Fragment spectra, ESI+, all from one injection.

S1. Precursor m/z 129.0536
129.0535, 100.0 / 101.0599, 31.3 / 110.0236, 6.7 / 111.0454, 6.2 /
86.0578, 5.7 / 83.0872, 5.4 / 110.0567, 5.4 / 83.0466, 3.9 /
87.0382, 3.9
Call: The ion is C6H9O3+. A better scan would help confirm this. It comes off at 0.8 min.
Ranked candidates for C6H8O3 [M+H]+: 5-hydroxy-6-methyl-4H-pyran-3-one, CC1=C(O)CC(=O)CO1 5%; 3-ethyl-1,4-dioxin-2-one, CCC1OC=COC1=O 4%; 3-methyl-5-methylidene-1,4-dioxan-2-one, C=C1COC(=O)C(C)O1 3%; Furaneol, CC1=C(O)C(=O)C(C)O1 3%; Sotolon, CC1=C(O)C(=O)OC1C 3%; none of these 82%
Annotated peaks: m/z 101.0599 C5H9O2+; m/z 111.0454 C6H7O2+; m/z 129.0535 precursor

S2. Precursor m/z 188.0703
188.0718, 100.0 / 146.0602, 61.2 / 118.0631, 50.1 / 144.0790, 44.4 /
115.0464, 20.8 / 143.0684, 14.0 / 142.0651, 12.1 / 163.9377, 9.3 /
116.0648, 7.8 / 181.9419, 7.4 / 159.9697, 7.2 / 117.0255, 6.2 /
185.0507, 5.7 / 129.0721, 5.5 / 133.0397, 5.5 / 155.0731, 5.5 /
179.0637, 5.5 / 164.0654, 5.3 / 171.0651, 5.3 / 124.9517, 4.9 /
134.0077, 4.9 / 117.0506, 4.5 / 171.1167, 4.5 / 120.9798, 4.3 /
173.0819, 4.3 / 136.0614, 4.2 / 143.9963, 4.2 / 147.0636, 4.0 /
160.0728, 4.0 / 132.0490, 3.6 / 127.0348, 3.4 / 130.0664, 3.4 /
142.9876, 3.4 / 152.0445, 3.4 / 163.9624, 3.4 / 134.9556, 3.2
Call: The ion is C11H10NO2+. It comes off at 0.9 min.

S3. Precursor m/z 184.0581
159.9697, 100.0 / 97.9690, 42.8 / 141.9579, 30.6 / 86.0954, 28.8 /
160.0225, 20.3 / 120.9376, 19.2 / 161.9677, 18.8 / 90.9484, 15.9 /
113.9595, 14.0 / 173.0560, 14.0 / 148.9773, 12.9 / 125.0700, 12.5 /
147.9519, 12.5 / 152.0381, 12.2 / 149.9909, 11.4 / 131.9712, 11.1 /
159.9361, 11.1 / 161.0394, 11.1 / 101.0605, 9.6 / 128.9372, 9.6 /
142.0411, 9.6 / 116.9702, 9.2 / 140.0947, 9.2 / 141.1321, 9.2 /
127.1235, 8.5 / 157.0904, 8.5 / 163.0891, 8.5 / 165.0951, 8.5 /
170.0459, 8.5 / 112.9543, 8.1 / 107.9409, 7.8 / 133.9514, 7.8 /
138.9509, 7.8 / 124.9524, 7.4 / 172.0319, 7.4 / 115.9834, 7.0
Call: Unassigned. It comes off at 2.0 min.

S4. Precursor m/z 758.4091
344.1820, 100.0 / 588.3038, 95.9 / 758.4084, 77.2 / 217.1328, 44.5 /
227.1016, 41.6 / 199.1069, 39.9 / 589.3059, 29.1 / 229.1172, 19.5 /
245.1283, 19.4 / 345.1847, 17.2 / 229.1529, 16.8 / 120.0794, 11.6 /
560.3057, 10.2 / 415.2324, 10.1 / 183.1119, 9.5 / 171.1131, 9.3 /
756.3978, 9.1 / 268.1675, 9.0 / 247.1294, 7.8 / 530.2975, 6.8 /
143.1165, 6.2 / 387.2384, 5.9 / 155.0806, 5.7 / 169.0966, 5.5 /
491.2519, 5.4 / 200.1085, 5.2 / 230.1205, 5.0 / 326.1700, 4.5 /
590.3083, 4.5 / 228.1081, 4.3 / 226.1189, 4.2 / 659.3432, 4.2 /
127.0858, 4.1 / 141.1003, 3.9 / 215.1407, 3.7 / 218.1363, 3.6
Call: Ion C37H56N7O10+, likely [M+H]+ of C37H55N7O10; structure open. It comes off at 2.7 min.
Ranked candidates for C37H55N7O10 [M+H]+: CC(NC(=O)C(N)C(C)C)C(=O)N1CCCC1C(=O)NC(Cc1ccccc1)C(=O)N1CCCC1C(=O)NC(CCC(=O)O)C(=O)NC(C(=O)O)C(C)C (in silico) 15%; none of these 85%
Annotated peaks: m/z 120.0794 C8H10N+; m/z 127.0858 C6H11N2O+; m/z 143.1165 C7H15N2O+; m/z 155.0806 C7H11N2O2+; m/z 169.0966 C8H13N2O2+; m/z 171.1131 C8H15N2O2+; m/z 183.1119 C9H15N2O2+; m/z 199.1069 C9H15N2O3+; m/z 217.1328 C13H17N2O+; m/z 226.1189 C10H16N3O3+; m/z 229.1529 C11H21N2O3+; m/z 245.1283 C14H17N2O2+; m/z 659.3432 C32H47N6O9+; m/z 758.4084 precursor

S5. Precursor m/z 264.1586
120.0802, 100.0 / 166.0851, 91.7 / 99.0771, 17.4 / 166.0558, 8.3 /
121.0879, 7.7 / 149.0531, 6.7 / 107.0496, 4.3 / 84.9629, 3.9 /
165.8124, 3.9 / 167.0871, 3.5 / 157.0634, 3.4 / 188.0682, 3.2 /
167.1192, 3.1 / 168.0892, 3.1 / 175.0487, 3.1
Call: Ion C15H22NO3+, likely [M+H]+ of C15H21NO3; structure open. A better scan would help confirm this. It comes off at 3.3 min.
Ranked candidates for C15H21NO3 [M+H]+: 2-(4-methylpentanoylamino)-3-phenylpropanoic acid, CC(C)CCC(=O)NC(Cc1ccccc1)C(=O)O 16%; Phe-C6:0, CCCCCC(=O)NC(Cc1ccccc1)C(=O)O 5%; none of these 79%
Annotated peaks: m/z 107.0496 C7H7O+; m/z 120.0802 C8H10N+; m/z 166.0851 C9H12NO2+

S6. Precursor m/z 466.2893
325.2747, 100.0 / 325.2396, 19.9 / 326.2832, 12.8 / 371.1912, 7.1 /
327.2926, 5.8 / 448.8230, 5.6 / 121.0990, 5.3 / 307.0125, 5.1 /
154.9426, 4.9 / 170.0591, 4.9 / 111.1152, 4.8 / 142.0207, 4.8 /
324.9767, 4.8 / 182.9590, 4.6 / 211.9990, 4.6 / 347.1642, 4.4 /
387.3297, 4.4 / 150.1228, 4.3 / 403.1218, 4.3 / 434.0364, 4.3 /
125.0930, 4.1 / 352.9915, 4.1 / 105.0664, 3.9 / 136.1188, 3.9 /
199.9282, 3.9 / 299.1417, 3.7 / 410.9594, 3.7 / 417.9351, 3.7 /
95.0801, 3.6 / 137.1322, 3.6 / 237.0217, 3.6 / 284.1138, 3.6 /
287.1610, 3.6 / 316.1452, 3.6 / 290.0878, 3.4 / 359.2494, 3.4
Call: Ion formula probably C22H45NO7P+. Class: Glycerophospholipids. It comes off at 4.6 min.
Annotated peaks: m/z 111.1152 C8H15+; m/z 170.0591 C11H8NO+; m/z 325.2396 C19H33O4+; m/z 325.2747 C20H37O3+

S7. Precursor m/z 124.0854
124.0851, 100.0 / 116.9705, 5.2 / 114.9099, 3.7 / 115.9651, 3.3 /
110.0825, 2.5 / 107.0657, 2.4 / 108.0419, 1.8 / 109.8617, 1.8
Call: Ion formula probably C4H11N3Na+. A better scan would help confirm this. It comes off at 8.0 min.

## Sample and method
Source given for the study: Escherichia coli
Acquired on: maXis 4G
Material: culture supernatant
Medium: tryptic soy broth
Extract: solid-phase extraction, methanol eluate
Title: AMG Bloom Attack
